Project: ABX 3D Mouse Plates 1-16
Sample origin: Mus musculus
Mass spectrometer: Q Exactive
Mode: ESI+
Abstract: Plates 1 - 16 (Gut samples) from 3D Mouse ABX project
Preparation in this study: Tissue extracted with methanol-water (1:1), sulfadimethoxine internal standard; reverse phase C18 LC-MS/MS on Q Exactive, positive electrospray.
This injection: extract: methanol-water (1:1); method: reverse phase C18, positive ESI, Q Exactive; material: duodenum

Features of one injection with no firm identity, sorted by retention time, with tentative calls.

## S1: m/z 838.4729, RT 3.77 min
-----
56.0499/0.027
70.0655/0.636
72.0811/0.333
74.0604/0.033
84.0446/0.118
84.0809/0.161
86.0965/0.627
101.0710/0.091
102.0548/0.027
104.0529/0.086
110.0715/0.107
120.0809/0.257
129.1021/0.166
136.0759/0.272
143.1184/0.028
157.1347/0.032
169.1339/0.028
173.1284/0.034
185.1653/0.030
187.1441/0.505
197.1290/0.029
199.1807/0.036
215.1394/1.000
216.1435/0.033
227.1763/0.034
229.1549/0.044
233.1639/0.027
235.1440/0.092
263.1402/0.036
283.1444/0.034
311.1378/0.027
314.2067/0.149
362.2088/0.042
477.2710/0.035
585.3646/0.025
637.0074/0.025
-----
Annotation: Likely formula C43H63N7O10 ([M+H]+, ion C43H64N7O10+). Estimated probability 0.73.
Fragment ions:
70.0655: C4H8N+
72.0811: C4H10N+
84.0446: C4H6NO+
84.0809: C5H10N+
86.0965: C5H12N+
101.0710: C4H9N2O+
110.0715: C5H8N3+
120.0809: C8H10N+
136.0759: C8H10NO+
187.1441: C9H19N2O2+
215.1394: C10H19N2O3+
229.1549: C11H21N2O3+
235.1440: C13H19N2O2+

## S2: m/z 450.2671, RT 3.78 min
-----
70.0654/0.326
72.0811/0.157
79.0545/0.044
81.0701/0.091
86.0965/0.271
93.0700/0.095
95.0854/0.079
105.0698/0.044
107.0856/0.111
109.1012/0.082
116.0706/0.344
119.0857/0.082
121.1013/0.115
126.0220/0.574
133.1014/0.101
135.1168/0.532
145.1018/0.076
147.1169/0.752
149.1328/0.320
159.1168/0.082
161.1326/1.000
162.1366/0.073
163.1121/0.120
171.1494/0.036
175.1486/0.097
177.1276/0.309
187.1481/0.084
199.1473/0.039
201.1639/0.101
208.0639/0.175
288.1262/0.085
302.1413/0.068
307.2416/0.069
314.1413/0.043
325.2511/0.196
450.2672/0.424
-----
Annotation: [M+H-2H2O]+ of C25H43NO6S; a weak lead is CC(CC(=O)NCCS(=O)(=O)O)C1CCC2C3C(O)CC4CC(O)CCC4(C)C3CCC12C or something close to it. Estimated probability 0.67.
Fragment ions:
70.0654: C4H8N+
72.0811: C4H10N+
79.0545: C6H7+
81.0701: C6H9+
86.0965: C5H12N+
93.0700: C7H9+
95.0854: C7H11+
105.0698: C8H9+
107.0856: C8H11+
109.1012: C8H13+
116.0706: C5H10NO2+
119.0857: C9H11+
121.1013: C9H13+
126.0220: C2H8NO3S+
133.1014: C10H13+
135.1168: C10H15+
145.1018: C11H13+
147.1169: C11H15+
149.1328: C11H17+
159.1168: C12H15+
161.1326: C12H17+
163.1121: C11H15O+
175.1486: C13H19+
177.1276: C12H17O+
187.1481: C14H19+
201.1639: C15H21+
208.0639: C7H14NO4S+
288.1262: C13H22NO4S+
302.1413: C14H24NO4S+
307.2416: C23H31+
314.1413: C15H24NO4S+
450.2672: C25H40NO4S+ precursor

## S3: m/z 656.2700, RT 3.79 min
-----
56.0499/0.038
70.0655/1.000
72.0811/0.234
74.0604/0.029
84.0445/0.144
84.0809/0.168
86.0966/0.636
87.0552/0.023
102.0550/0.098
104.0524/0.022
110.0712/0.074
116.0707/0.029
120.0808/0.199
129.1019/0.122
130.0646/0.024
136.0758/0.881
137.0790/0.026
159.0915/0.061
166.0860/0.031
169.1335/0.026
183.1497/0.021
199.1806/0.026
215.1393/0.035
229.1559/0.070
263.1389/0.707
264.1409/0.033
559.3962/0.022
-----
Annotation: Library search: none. No formula scored well. Small ions: 159.0915 C10H11N2+, 136.0758 C8H10NO+, 120.0808 C8H10N+, 110.0712 C5H8N3+, 102.0550 C4H8NO2+, 86.0966 C5H12N+, 84.0809 C5H10N+, 84.0445 C4H6NO+, 72.0811 C4H10N+, 70.0655 C4H8N+. Often a marker: 136.0758 (tyrosine immonium), 120.0808 (phenylalanine immonium), 86.0966 (leucine or isoleucine immonium); isomers are possible.

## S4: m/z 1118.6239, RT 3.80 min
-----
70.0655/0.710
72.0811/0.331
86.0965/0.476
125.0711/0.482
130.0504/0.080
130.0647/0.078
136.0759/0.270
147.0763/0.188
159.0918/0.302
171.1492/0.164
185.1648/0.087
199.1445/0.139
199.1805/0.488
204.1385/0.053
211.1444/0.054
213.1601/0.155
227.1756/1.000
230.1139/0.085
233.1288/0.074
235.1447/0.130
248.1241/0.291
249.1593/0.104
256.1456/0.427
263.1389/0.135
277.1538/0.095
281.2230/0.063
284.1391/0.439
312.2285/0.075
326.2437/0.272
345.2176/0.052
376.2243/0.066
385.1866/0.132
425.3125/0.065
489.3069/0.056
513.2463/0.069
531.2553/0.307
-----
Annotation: Likely formula C56H83N11O13 ([M+H]+, ion C56H84N11O13+). Estimated probability 0.74.
Candidates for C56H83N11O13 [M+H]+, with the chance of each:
CC(C)CC(N)C(=O)NC(CC(C)C)C(=O)NC(C(=O)NC(C(=O)NC(Cc1ccc(O)cc1)C(=O)N1CCCC1C(=O)NC(Cc1c[nH]c2ccccc12)C(=O)NC(C(=O)NC(CCC(N)=O)C(=O)O)C(C)O)C(C)C)C(C)C (in silico), p=16%
not listed, p=84%
Fragment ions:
70.0655: C4H8N+
72.0811: C4H10N+
86.0965: C5H12N+
125.0711: C6H9N2O+
130.0504: C5H8NO3+
130.0647: C9H8N+
136.0759: C8H10NO+
147.0763: C5H11N2O3+
159.0918: C10H11N2+
171.1492: C9H19N2O+
185.1648: C10H21N2O+
199.1445: C10H19N2O2+
199.1805: C11H23N2O+
204.1385: C13H18NO+
211.1444: C11H19N2O2+
213.1601: C11H21N2O2+
227.1756: C12H23N2O2+
230.1139: C9H16N3O4+
233.1288: C13H17N2O2+
235.1447: C13H19N2O2+
248.1241: C9H18N3O5+
249.1593: C14H21N2O2+
256.1456: C15H18N3O+
263.1389: C14H19N2O3+
281.2230: C16H29N2O2+
284.1391: C16H18N3O2+
312.2285: C16H30N3O3+
326.2437: C17H32N3O3+
345.2176: C20H29N2O3+

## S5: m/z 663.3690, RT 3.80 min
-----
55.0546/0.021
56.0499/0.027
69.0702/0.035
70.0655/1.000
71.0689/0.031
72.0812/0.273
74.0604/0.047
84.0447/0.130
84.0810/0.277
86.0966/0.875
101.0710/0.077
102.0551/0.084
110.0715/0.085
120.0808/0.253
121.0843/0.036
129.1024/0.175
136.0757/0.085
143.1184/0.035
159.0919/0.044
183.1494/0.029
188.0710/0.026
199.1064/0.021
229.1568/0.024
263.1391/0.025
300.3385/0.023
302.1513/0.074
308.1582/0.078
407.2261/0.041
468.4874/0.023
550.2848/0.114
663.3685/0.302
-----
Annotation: Likely formula C30H52N6O9 ([M+Na]+, ion C30H52N6NaO9+). This ion alone may not settle the call. Estimated probability 0.73.
Fragment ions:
70.0655: C4H8N+
72.0812: C4H10N+
74.0604: C3H8NO+
84.0447: C4H6NO+
84.0810: C5H10N+
86.0966: C5H12N+
101.0710: C4H9N2O+
102.0551: C4H8NO2+
110.0715: C5H8N3+
120.0808: C8H10N+
136.0757: C8H10NO+
159.0919: C10H11N2+
308.1582: C13H23N3NaO4+
550.2848: C24H41N5NaO8+
663.3685: C30H52N6NaO9+ precursor

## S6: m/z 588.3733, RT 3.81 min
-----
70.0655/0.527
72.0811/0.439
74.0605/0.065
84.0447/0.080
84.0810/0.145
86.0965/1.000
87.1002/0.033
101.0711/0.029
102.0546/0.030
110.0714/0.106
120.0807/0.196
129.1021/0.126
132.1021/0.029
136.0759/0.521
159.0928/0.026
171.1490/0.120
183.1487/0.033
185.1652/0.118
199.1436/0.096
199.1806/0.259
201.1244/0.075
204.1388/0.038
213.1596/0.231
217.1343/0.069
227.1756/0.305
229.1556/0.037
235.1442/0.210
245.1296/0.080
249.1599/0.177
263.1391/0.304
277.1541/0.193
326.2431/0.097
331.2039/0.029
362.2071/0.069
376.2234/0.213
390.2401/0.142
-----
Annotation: Likely formula C31H49N5O6 ([M+H]+, ion C31H50N5O6+). A better scan would help confirm this. Estimated probability 0.79.
Fragment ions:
70.0655: C4H8N+
72.0811: C4H10N+
74.0605: C3H8NO+
84.0447: C4H6NO+
84.0810: C5H10N+
86.0965: C5H12N+
110.0714: C5H8N3+
120.0807: C8H10N+
136.0759: C8H10NO+
171.1490: C9H19N2O+
185.1652: C10H21N2O+
199.1436: C10H19N2O2+
199.1806: C11H23N2O+
201.1244: C9H17N2O3+
213.1596: C11H21N2O2+
217.1343: C13H17N2O+
227.1756: C12H23N2O2+
235.1442: C13H19N2O2+
245.1296: C14H17N2O2+
249.1599: C14H21N2O2+
263.1391: C14H19N2O3+
277.1541: C15H21N2O3+
326.2431: C17H32N3O3+
362.2071: C19H28N3O4+
376.2234: C20H30N3O4+
390.2401: C21H32N3O4+

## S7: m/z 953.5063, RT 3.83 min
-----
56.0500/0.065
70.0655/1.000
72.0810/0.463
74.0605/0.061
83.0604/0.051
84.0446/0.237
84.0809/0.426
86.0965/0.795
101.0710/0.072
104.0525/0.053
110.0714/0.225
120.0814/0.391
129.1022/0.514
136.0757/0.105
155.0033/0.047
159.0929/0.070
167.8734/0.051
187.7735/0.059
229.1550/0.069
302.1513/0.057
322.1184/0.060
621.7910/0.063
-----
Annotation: Likely formula C44H70N10O12 ([M+Na]+, ion C44H70N10NaO12+). This ion alone may not settle the call. Estimated probability 0.73.
Fragment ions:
56.0500: C3H6N+
70.0655: C4H8N+
72.0810: C4H10N+
74.0605: C3H8NO+
83.0604: C4H7N2+
84.0446: C4H6NO+
84.0809: C5H10N+
86.0965: C5H12N+
101.0710: C4H9N2O+
110.0714: C5H8N3+
120.0814: C8H10N+
136.0757: C8H10NO+
229.1550: C11H21N2O3+

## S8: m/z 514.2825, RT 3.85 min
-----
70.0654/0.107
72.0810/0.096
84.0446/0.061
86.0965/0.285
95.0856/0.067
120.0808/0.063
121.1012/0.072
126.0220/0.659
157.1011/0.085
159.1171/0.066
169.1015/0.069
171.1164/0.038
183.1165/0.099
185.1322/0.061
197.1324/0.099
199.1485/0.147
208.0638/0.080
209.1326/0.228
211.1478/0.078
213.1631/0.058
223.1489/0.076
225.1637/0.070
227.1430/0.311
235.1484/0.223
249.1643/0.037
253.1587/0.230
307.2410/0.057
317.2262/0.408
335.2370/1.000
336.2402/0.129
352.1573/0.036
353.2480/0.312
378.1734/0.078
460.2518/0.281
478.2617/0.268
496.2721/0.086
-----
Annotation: [M+H]+ of C26H43NO7S; best candidate, uncertain: 7-oxo-taurodeoxycholate, CC(CCC(=O)NCCS(=O)(=O)O)C1CCC2C3C(=O)CC4CC(O)CCC4(C)C3CC(O)C12C. Class: Steroids and steroid derivatives. Estimated probability 0.54.
Candidates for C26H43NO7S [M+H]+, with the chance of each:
7-oxo-taurodeoxycholate, CC(CCC(=O)NCCS(=O)(=O)O)C1CCC2C3C(=O)CC4CC(O)CCC4(C)C3CC(O)C12C, p=54%
not listed, p=46%
Fragment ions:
70.0654: C4H8N+
72.0810: C4H10N+
84.0446: C4H6NO+
86.0965: C5H12N+
95.0856: C7H11+
120.0808: C8H10N+
121.1012: C9H13+
126.0220: C2H8NO3S+
157.1011: C12H13+
159.1171: C12H15+
169.1015: C13H13+
183.1165: C14H15+
185.1322: C14H17+
197.1324: C15H17+
199.1485: C15H19+
208.0638: C7H14NO4S+
209.1326: C16H17+
211.1478: C16H19+
213.1631: C16H21+
223.1489: C17H19+
225.1637: C17H21+
227.1430: C16H19O+
235.1484: C18H19+
253.1587: C18H21O+
317.2262: C24H29+
335.2370: C24H31O+
353.2480: C24H33O2+
460.2518: C26H38NO4S+
478.2617: C26H40NO5S+
496.2721: C26H42NO6S+
